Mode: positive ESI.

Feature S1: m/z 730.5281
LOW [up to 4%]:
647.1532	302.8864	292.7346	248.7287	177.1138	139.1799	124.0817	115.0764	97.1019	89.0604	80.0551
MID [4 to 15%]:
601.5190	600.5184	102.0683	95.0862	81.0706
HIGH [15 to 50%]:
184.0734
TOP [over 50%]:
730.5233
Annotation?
Tentative formulas, best first: C43H72NO8+ 0.17. It comes off at 5.0 min.

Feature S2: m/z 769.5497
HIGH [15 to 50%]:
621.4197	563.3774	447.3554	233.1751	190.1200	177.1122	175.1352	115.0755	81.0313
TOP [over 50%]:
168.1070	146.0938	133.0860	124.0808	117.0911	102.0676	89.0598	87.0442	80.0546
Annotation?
Unknown. It comes off at 6.8 min.

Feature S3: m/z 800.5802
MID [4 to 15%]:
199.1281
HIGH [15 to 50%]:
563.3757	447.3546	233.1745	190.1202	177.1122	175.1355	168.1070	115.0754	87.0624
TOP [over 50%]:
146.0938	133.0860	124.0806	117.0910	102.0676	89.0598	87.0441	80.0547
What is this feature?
Not annotated. It comes off at 6.8 min.

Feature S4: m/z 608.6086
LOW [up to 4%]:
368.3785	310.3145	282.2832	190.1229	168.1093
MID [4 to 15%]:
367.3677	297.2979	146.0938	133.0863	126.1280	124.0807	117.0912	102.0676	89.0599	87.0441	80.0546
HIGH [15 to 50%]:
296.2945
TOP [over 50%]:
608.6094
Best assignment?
Unassigned. It comes off at 5.5 min.

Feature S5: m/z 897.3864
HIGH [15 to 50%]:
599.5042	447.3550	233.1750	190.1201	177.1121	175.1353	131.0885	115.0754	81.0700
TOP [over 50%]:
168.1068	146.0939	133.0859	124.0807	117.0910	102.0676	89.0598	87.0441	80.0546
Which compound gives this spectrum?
Unknown. It comes off at 6.7 min.

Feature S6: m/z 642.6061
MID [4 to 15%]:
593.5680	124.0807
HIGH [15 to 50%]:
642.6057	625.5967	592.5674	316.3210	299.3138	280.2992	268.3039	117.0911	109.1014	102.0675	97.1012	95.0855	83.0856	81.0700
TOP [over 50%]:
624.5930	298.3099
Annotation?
Probably Cer 39:0;O4, C39H79NO5, as [M+H]+. It comes off at 6.1 min.
Peak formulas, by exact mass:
- m/z 642.6057 C39H80NO5+ (precursor)
- m/z 624.5930 C39H78NO4+ (H2O lost)
- m/z 592.5674 C38H74NO3+ (CH6O2 lost)
- m/z 316.3210 C19H42NO2+
- m/z 298.3099 C19H40NO+
- m/z 280.2992 C19H38N+
- m/z 117.0911 C6H13O2+
- m/z 109.1014 C8H13+
- m/z 97.1012 C7H13+
- m/z 95.0855 C7H11+
- m/z 83.0856 C6H11+
- m/z 81.0700 C6H9+

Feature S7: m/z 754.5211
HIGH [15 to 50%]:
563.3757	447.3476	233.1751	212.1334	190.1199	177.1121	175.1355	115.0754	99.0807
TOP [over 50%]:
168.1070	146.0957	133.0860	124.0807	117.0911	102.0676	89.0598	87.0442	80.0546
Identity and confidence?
Unknown. It comes off at 6.4 min.

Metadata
Organism or sample type: Zea mays with Bacillus subtilis
Acquired on: Q-Exactive
Preparation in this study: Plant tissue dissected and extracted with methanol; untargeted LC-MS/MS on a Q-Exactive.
Treatment: Bacillus subtilis inoculation
Material: corn plant tissue
Extract: methanol
Study: Corn-Bacillus Interaction V
